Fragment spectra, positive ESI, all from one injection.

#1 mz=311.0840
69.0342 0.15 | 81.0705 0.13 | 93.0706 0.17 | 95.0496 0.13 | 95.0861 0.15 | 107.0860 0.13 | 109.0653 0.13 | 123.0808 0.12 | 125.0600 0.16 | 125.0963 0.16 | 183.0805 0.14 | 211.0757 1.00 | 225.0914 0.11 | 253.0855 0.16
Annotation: Likely metal adduct ion. Retention time: 158 s.

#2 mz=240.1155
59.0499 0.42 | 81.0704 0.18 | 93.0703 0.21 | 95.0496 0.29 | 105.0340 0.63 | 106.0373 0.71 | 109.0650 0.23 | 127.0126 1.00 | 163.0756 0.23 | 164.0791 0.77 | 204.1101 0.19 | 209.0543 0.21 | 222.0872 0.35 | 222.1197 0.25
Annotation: By mass alone: 93.0703 C7H9+, 81.0704 C6H9+, 59.0499 C3H7O+. Retention time: 159 s.

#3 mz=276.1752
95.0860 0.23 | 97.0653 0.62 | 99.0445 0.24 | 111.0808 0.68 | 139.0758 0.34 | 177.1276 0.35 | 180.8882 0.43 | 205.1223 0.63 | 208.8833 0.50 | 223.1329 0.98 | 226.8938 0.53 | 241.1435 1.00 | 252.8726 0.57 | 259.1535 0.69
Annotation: By mass alone: 95.0860 C7H11+. Retention time: 162 s.

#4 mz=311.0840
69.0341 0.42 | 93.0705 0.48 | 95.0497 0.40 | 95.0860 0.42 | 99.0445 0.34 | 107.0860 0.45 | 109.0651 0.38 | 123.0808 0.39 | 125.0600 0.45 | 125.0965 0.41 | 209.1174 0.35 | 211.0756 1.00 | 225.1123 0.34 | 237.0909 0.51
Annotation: By mass alone: 107.0860 C8H11+, 95.0860 C7H11+, 93.0705 C7H9+, 69.0341 C4H5O+. Retention time: 162 s.

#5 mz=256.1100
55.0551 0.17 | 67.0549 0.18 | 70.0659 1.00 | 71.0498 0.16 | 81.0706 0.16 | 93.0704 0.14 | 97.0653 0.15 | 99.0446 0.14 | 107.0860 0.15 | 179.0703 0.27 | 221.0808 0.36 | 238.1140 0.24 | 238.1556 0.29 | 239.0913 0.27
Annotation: By mass alone: 107.0860 C8H11+, 99.0446 C5H7O2+, 93.0704 C7H9+, 81.0706 C6H9+, 71.0498 C4H7O+, 70.0659 C4H8N+, 67.0549 C5H7+, 55.0551 C4H7+. Often a marker: 70.0659 (proline immonium); isomers are possible. Retention time: 161 s.

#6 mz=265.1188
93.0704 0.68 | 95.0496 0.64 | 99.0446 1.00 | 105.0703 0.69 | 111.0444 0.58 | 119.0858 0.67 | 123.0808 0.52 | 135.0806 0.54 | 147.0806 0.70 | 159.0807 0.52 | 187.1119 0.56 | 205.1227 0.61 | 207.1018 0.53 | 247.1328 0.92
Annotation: [M+H]+ of C13H16N2O4, probably Phenylacetylglutamine, NC(=O)CCC(NC(=O)Cc1ccccc1)C(=O)O. Likely class: Carboxylic acids and derivatives. This scan alone may not settle the call. Retention time: 162 s.
Ranked candidates for C13H16N2O4 [M+H]+: Phenylacetylglutamine, NC(=O)CCC(NC(=O)Cc1ccccc1)C(=O)O: 72%; other: 28%
Annotated peaks: 207.1018 C12H15O3+; 159.0807 C11H11O+; 147.0806 C10H11O+; 135.0806 C9H11O+; 119.0858 C9H11+; 111.0444 C6H7O2+; 105.0703 C8H9+; 99.0446 C5H7O2+; 95.0496 C6H7O+; 93.0704 C7H9+ (*Cc1ccccc1)

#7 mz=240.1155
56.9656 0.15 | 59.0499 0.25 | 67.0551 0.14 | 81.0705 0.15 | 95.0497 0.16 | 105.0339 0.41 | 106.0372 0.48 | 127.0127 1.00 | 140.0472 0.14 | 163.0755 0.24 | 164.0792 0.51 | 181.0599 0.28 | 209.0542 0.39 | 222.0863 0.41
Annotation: By mass alone: 95.0497 C6H7O+, 81.0705 C6H9+, 67.0551 C5H7+, 59.0499 C3H7O+. Retention time: 161 s.

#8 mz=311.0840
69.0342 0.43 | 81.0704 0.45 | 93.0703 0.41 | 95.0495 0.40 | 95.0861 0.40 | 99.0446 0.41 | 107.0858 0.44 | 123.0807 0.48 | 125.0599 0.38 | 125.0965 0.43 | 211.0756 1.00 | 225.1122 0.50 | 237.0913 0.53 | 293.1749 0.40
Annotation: By mass alone: 107.0858 C8H11+, 95.0861 C7H11+, 93.0703 C7H9+, 81.0704 C6H9+, 69.0342 C4H5O+. Retention time: 162 s.

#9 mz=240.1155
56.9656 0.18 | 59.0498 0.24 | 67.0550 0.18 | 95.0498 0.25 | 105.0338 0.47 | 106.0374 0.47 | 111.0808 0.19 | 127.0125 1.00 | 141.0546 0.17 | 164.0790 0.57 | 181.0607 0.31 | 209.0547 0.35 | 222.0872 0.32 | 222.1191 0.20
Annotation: By mass alone: 95.0498 C6H7O+, 67.0550 C5H7+, 59.0498 C3H7O+. Retention time: 162 s.

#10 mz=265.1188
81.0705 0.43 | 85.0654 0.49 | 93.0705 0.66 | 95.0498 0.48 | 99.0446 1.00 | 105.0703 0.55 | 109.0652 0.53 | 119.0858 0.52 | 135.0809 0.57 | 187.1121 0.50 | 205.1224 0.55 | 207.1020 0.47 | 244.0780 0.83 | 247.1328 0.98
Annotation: [M+H]+ of C13H16N2O4, probably Phenylacetylglutamine, NC(=O)CCC(NC(=O)Cc1ccccc1)C(=O)O. Likely class: Carboxylic acids and derivatives. This scan alone may not settle the call. Retention time: 159 s.
Ranked candidates for C13H16N2O4 [M+H]+: Phenylacetylglutamine, NC(=O)CCC(NC(=O)Cc1ccccc1)C(=O)O: 73%; other: 27%
Annotated peaks: 207.1020 C12H15O3+; 135.0809 C9H11O+; 119.0858 C9H11+; 109.0652 C7H9O+; 105.0703 C8H9+; 99.0446 C5H7O2+; 95.0498 C6H7O+; 93.0705 C7H9+ (*Cc1ccccc1); 85.0654 C5H9O+; 81.0705 C6H9+

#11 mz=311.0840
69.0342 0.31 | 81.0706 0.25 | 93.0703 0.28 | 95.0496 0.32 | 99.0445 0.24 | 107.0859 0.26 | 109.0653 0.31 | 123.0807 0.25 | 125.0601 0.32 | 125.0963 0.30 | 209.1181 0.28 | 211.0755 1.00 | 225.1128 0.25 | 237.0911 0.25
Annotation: Tentative formulas, best first: C18H16O3P+ 0.56; C19H16ClO2+ 0.15. Top candidate: [M+H]+ of C18H15O3P. Under C18H16O3P+: peaks explained: 107.0859 C8H11+, 93.0703 C7H9+, 81.0706 C6H9+. Retention time: 160 s.

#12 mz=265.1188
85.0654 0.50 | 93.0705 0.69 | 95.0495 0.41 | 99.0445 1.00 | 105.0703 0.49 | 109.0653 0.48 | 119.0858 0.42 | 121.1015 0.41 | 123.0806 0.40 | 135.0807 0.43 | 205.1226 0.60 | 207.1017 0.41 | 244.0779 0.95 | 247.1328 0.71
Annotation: [M+H]+ of C13H16N2O4, probably Phenylacetylglutamine, NC(=O)CCC(NC(=O)Cc1ccccc1)C(=O)O. Likely class: Carboxylic acids and derivatives. This scan alone may not settle the call. Retention time: 159 s.
Ranked candidates for C13H16N2O4 [M+H]+: Phenylacetylglutamine, NC(=O)CCC(NC(=O)Cc1ccccc1)C(=O)O: 74%; other: 26%
Annotated peaks: 207.1017 C12H15O3+; 135.0807 C9H11O+; 119.0858 C9H11+; 109.0653 C7H9O+; 105.0703 C8H9+; 99.0445 C5H7O2+; 95.0495 C6H7O+; 93.0705 C7H9+ (*Cc1ccccc1); 85.0654 C5H9O+

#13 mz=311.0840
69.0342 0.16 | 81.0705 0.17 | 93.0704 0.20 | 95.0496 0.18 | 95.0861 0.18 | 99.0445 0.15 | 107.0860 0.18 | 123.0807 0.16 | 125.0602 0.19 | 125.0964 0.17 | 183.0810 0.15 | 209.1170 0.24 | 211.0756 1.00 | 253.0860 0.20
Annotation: Likely metal adduct ion. Retention time: 159 s.

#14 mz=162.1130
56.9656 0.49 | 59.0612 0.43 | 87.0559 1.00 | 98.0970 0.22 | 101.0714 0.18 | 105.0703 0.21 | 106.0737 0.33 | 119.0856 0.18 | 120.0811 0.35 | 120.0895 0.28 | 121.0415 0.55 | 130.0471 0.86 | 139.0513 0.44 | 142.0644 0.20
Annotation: Best ion formula, uncertain: C7H16NO3+. Much of the strong signal is not assigned to this ion. Retention time: 162 s.

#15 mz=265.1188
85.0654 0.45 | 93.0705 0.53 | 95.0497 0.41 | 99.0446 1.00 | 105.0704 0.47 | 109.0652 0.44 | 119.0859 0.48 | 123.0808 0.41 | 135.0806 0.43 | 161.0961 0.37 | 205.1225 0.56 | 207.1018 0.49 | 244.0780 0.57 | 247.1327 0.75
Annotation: [M+H]+ of C13H16N2O4, probably Phenylacetylglutamine, NC(=O)CCC(NC(=O)Cc1ccccc1)C(=O)O. Likely class: Carboxylic acids and derivatives. This scan alone may not settle the call. Retention time: 161 s.
Ranked candidates for C13H16N2O4 [M+H]+: Phenylacetylglutamine, NC(=O)CCC(NC(=O)Cc1ccccc1)C(=O)O: 74%; other: 26%
Annotated peaks: 207.1018 C12H15O3+; 161.0961 C11H13O+; 135.0806 C9H11O+; 119.0859 C9H11+; 109.0652 C7H9O+; 105.0704 C8H9+; 99.0446 C5H7O2+; 95.0497 C6H7O+; 93.0705 C7H9+ (*Cc1ccccc1); 85.0654 C5H9O+

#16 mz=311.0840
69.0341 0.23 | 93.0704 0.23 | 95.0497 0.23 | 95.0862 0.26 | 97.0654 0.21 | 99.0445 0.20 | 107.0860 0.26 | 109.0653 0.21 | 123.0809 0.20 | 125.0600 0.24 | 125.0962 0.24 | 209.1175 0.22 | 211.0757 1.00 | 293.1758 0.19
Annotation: Tentative formulas, best first: C18H16O3P+ 0.50; C19H16ClO2+ 0.40. Top candidate: [M+H]+ of C18H15O3P. Under C18H16O3P+: fragments: 107.0860 C8H11+, 93.0704 C7H9+. Retention time: 160 s.

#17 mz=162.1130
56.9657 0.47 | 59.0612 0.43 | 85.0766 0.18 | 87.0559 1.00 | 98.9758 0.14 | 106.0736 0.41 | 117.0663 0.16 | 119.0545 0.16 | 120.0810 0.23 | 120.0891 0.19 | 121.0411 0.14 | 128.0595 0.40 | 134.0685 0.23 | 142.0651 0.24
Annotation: Best ion formula, uncertain: C7H16NO3+. This scan alone may not settle the call. Much of the strong signal is not assigned to this ion. Retention time: 160 s.

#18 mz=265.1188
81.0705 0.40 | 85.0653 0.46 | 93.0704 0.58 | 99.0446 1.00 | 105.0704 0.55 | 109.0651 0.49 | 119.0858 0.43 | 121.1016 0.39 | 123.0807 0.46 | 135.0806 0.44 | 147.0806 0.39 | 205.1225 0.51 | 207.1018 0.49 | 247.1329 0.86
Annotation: [M+H]+ of C13H16N2O4, probably Phenylacetylglutamine, NC(=O)CCC(NC(=O)Cc1ccccc1)C(=O)O. Likely class: Carboxylic acids and derivatives. This scan alone may not settle the call. Retention time: 161 s.
Ranked candidates for C13H16N2O4 [M+H]+: Phenylacetylglutamine, NC(=O)CCC(NC(=O)Cc1ccccc1)C(=O)O: 74%; other: 26%
Annotated peaks: 207.1018 C12H15O3+; 147.0806 C10H11O+; 135.0806 C9H11O+; 119.0858 C9H11+; 109.0651 C7H9O+; 105.0704 C8H9+; 99.0446 C5H7O2+; 93.0704 C7H9+ (*Cc1ccccc1); 85.0653 C5H9O+; 81.0705 C6H9+

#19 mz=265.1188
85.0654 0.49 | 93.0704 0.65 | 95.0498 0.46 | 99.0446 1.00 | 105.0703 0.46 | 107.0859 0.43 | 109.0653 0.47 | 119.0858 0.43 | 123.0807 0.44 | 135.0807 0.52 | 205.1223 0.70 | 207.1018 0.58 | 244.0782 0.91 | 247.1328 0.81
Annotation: [M+H]+ of C13H16N2O4, probably Phenylacetylglutamine, NC(=O)CCC(NC(=O)Cc1ccccc1)C(=O)O. Likely class: Carboxylic acids and derivatives. This scan alone may not settle the call. Retention time: 160 s.
Ranked candidates for C13H16N2O4 [M+H]+: Phenylacetylglutamine, NC(=O)CCC(NC(=O)Cc1ccccc1)C(=O)O: 74%; other: 26%
Annotated peaks: 207.1018 C12H15O3+; 135.0807 C9H11O+; 119.0858 C9H11+; 109.0653 C7H9O+; 107.0859 C8H11+; 105.0703 C8H9+; 99.0446 C5H7O2+; 95.0498 C6H7O+; 93.0704 C7H9+ (*Cc1ccccc1); 85.0654 C5H9O+

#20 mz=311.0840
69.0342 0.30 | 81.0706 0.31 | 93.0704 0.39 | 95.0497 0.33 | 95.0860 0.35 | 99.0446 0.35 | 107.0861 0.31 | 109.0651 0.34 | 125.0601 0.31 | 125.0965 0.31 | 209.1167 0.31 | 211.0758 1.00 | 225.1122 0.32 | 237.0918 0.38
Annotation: Tentative formulas, best first: C18H16O3P+ 0.59; C19H16ClO2+ 0.19. Top candidate: [M+H]+ of C18H15O3P. Under C18H16O3P+: assigned ions: 107.0861 C8H11+, 93.0704 C7H9+, 81.0706 C6H9+. Retention time: 161 s.

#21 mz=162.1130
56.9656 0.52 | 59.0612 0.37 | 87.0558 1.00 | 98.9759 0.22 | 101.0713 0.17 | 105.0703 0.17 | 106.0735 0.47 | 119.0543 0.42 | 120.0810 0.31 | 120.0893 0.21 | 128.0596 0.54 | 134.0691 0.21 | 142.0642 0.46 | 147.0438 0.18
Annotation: Best ion formula, uncertain: C7H16NO3+. This scan alone may not settle the call. Much of the strong signal is not assigned to this ion. Retention time: 159 s.

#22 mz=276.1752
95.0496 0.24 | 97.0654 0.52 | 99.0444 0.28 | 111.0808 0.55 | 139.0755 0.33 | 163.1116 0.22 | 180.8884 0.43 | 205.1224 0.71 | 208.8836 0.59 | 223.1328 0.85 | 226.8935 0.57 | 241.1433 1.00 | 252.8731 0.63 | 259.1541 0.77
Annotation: By mass alone: 97.0654 C6H9O+. Retention time: 161 s.

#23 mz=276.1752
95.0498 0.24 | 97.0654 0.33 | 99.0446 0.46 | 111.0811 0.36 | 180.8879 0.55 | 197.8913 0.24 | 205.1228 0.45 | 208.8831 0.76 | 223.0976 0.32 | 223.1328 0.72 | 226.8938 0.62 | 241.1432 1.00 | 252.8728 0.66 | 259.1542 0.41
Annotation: By mass alone: 111.0811 C7H11O+, 97.0654 C6H9O+. Retention time: 159 s.

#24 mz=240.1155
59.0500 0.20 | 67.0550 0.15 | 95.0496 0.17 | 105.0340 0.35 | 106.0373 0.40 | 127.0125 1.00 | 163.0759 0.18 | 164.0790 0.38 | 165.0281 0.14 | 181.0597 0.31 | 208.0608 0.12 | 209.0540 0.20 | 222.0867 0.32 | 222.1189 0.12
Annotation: By mass alone: 67.0550 C5H7+, 59.0500 C3H7O+. Retention time: 161 s.

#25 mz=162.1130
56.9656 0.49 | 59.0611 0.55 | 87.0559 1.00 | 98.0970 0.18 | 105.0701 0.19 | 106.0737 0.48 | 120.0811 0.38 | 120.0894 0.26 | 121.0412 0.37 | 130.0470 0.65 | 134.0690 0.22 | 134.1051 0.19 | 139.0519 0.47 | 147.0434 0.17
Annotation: Best ion formula, uncertain: C7H16NO3+. Much of the strong signal is not assigned to this ion. Retention time: 161 s.

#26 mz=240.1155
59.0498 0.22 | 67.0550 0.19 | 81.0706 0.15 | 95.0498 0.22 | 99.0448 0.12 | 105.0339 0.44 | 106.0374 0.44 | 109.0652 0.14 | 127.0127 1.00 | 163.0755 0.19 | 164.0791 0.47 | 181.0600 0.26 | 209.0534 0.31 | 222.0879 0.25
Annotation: By mass alone: 95.0498 C6H7O+, 81.0706 C6H9+, 67.0550 C5H7+, 59.0498 C3H7O+. Retention time: 160 s.

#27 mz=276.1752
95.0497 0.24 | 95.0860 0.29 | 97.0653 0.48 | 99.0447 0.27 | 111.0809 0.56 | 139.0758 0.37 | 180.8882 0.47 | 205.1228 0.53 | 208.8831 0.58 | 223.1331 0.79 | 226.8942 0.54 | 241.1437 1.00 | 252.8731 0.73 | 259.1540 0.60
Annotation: By mass alone: 99.0447 C5H7O2+, 95.0860 C7H11+. Retention time: 161 s.

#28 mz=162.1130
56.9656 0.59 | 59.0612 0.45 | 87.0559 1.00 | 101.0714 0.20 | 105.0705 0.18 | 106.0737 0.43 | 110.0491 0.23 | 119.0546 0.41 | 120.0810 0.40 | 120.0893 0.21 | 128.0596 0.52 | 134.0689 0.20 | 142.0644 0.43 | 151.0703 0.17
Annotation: The ion is C7H16NO3+. This scan alone may not settle the call. Much of the strong signal is not assigned to this ion. Retention time: 159 s.

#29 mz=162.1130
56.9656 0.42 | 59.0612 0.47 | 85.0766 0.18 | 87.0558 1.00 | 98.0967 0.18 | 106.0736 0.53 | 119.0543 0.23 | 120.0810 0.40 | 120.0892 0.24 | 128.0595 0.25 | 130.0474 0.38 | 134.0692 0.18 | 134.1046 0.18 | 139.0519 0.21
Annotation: Best ion formula, uncertain: C7H16NO3+. Much of the strong signal is not assigned to this ion. Retention time: 160 s.

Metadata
Source given for the study: chemicals
Acquired on: Q Exactive Plus
Preparation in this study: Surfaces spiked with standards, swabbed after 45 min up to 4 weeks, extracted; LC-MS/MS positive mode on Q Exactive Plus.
This injection: time: 45 min; setting: Metal surface; material: carnitine; dose: 0.1 uM
Study: Swabbing Project Massive Documents data
Keywords: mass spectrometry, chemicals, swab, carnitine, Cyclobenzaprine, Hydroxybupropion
